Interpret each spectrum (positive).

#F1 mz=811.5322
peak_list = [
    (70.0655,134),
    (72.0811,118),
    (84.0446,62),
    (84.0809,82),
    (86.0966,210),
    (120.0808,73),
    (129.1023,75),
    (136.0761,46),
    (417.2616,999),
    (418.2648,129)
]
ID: Small ions: 129.1023 C6H13N2O+, 120.0808 C8H10N+, 86.0966 C5H12N+, 84.0809 C5H10N+, 84.0446 C4H6NO+, 72.0811 C4H10N+, 70.0655 C4H8N+. Possible markers: 86.0966 (leucine or isoleucine immonium). It comes off at 275 s.

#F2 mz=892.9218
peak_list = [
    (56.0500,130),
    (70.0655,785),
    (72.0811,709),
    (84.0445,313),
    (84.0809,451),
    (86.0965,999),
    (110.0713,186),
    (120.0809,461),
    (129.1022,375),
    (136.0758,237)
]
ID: Small ions: 136.0758 C8H10NO+, 129.1022 C6H13N2O+, 120.0809 C8H10N+, 110.0713 C5H8N3+, 86.0965 C5H12N+, 84.0809 C5H10N+, 84.0445 C4H6NO+, 72.0811 C4H10N+, 70.0655 C4H8N+, 56.0500 C3H6N+. Possible markers: 136.0758 (tyrosine immonium), 120.0809 (phenylalanine immonium), 110.0713 (histidine immonium). It comes off at 280 s.

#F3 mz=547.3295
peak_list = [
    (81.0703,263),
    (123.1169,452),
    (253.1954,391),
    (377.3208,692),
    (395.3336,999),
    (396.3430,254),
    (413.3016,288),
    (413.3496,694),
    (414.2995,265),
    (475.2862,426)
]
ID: Tentative composition C28H51O8S+. Likely class: Steroids and steroid derivatives. It comes off at 302 s.
Assigned peaks: 81.0703 C6H9+; 123.1169 C9H15+; 253.1954 C19H25+; 395.3336 C25H47OS+ (loss of C3H4O7); 475.2862 C28H43O4S+ (loss of H8O4)

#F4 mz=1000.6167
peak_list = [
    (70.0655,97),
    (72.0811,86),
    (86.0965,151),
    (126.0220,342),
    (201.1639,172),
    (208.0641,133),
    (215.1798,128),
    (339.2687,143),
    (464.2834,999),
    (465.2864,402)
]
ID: Small ions: 86.0965 C5H12N+, 72.0811 C4H10N+, 70.0655 C4H8N+. Possible markers: 86.0965 (leucine or isoleucine immonium). It comes off at 276 s.

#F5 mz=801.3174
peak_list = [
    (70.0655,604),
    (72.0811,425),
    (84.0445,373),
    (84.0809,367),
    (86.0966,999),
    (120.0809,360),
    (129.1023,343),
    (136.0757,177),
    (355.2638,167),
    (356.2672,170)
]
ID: Small ions: 136.0757 C8H10NO+, 129.1023 C6H13N2O+, 120.0809 C8H10N+, 86.0966 C5H12N+, 84.0809 C5H10N+, 84.0445 C4H6NO+, 72.0811 C4H10N+, 70.0655 C4H8N+. Possible markers: 136.0757 (tyrosine immonium), 120.0809 (phenylalanine immonium), 84.0809 (lysine or pipecolate immonium). It comes off at 297 s.

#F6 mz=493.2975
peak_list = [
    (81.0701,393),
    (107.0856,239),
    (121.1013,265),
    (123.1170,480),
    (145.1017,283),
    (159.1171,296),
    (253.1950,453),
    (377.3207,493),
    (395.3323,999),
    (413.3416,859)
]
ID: Tentative composition C28H45O5S+. It comes off at 301 s.
Assigned peaks: 81.0701 C6H9+; 107.0856 C8H11+; 121.1013 C9H13+; 123.1170 C9H15+; 145.1017 C11H13+; 159.1171 C12H15+; 253.1950 C19H25+; 395.3323 C28H43O+ (loss of H2O4S); 413.3416 C28H45O2+ (loss of SO3)

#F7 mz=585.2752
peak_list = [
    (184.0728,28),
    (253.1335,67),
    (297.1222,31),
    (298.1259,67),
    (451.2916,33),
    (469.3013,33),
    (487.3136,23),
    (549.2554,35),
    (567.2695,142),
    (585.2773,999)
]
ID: Neutral losses: 2 H2O to 549.2554. It comes off at 301 s.

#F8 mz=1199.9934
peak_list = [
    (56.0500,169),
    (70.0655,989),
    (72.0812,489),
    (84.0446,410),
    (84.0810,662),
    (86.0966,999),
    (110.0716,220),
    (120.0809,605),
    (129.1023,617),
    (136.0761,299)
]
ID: Small ions: 136.0761 C8H10NO+, 129.1023 C6H13N2O+, 120.0809 C8H10N+, 110.0716 C5H8N3+, 86.0966 C5H12N+, 84.0810 C5H10N+, 84.0446 C4H6NO+, 72.0812 C4H10N+, 70.0655 C4H8N+, 56.0500 C3H6N+. Possible markers: 136.0761 (tyrosine immonium), 120.0809 (phenylalanine immonium), 110.0716 (histidine immonium). It comes off at 274 s.

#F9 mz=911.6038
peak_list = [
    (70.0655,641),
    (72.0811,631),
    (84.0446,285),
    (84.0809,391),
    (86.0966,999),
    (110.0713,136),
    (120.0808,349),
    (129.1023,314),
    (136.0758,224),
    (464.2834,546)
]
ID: Small ions: 136.0758 C8H10NO+, 129.1023 C6H13N2O+, 120.0808 C8H10N+, 110.0713 C5H8N3+, 86.0966 C5H12N+, 84.0809 C5H10N+, 84.0446 C4H6NO+, 72.0811 C4H10N+, 70.0655 C4H8N+. Possible markers: 136.0758 (tyrosine immonium), 120.0808 (phenylalanine immonium), 86.0966 (leucine or isoleucine immonium). It comes off at 276 s.

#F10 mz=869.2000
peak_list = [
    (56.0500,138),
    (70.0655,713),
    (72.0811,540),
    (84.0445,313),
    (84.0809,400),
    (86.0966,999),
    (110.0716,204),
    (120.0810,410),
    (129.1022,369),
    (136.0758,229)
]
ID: Small ions: 136.0758 C8H10NO+, 129.1022 C6H13N2O+, 120.0810 C8H10N+, 110.0716 C5H8N3+, 86.0966 C5H12N+, 84.0809 C5H10N+, 84.0445 C4H6NO+, 72.0811 C4H10N+, 70.0655 C4H8N+, 56.0500 C3H6N+. Possible markers: 136.0758 (tyrosine immonium), 120.0810 (phenylalanine immonium), 110.0716 (histidine immonium). It comes off at 300 s.

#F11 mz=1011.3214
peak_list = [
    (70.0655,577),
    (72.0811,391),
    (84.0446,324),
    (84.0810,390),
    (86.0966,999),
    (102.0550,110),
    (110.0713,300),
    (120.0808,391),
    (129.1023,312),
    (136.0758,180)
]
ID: Small ions: 136.0758 C8H10NO+, 129.1023 C6H13N2O+, 120.0808 C8H10N+, 110.0713 C5H8N3+, 102.0550 C4H8NO2+, 86.0966 C5H12N+, 84.0810 C5H10N+, 84.0446 C4H6NO+, 72.0811 C4H10N+, 70.0655 C4H8N+. Possible markers: 136.0758 (tyrosine immonium), 120.0808 (phenylalanine immonium), 110.0713 (histidine immonium). It comes off at 295 s.

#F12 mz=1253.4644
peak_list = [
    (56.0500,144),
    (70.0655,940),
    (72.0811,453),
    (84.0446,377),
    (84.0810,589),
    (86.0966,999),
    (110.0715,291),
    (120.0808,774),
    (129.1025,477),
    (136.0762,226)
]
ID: Small ions: 136.0762 C8H10NO+, 129.1025 C6H13N2O+, 120.0808 C8H10N+, 110.0715 C5H8N3+, 86.0966 C5H12N+, 84.0810 C5H10N+, 84.0446 C4H6NO+, 72.0811 C4H10N+, 70.0655 C4H8N+, 56.0500 C3H6N+. Possible markers: 136.0762 (tyrosine immonium), 120.0808 (phenylalanine immonium), 110.0715 (histidine immonium). It comes off at 273 s.

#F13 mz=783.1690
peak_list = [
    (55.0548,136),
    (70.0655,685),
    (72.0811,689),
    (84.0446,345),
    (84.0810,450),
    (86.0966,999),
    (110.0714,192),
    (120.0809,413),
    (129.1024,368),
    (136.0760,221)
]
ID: Small ions: 136.0760 C8H10NO+, 129.1024 C6H13N2O+, 120.0809 C8H10N+, 110.0714 C5H8N3+, 86.0966 C5H12N+, 84.0810 C5H10N+, 84.0446 C4H6NO+, 72.0811 C4H10N+, 70.0655 C4H8N+, 55.0548 C4H7+. Possible markers: 136.0760 (tyrosine immonium), 120.0809 (phenylalanine immonium), 110.0714 (histidine immonium). It comes off at 281 s.

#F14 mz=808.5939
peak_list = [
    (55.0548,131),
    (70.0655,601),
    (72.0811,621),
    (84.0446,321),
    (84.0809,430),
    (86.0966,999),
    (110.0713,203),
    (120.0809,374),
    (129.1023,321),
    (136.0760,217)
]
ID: Small ions: 136.0760 C8H10NO+, 129.1023 C6H13N2O+, 120.0809 C8H10N+, 110.0713 C5H8N3+, 86.0966 C5H12N+, 84.0809 C5H10N+, 84.0446 C4H6NO+, 72.0811 C4H10N+, 70.0655 C4H8N+, 55.0548 C4H7+. Possible markers: 136.0760 (tyrosine immonium), 120.0809 (phenylalanine immonium), 110.0713 (histidine immonium). It comes off at 281 s.

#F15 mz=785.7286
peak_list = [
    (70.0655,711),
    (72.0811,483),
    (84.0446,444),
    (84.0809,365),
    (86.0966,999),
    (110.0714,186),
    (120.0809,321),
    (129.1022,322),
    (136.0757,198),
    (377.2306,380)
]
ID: Small ions: 136.0757 C8H10NO+, 129.1022 C6H13N2O+, 120.0809 C8H10N+, 110.0714 C5H8N3+, 86.0966 C5H12N+, 84.0809 C5H10N+, 84.0446 C4H6NO+, 72.0811 C4H10N+, 70.0655 C4H8N+. Possible markers: 136.0757 (tyrosine immonium), 120.0809 (phenylalanine immonium), 110.0714 (histidine immonium). It comes off at 296 s.
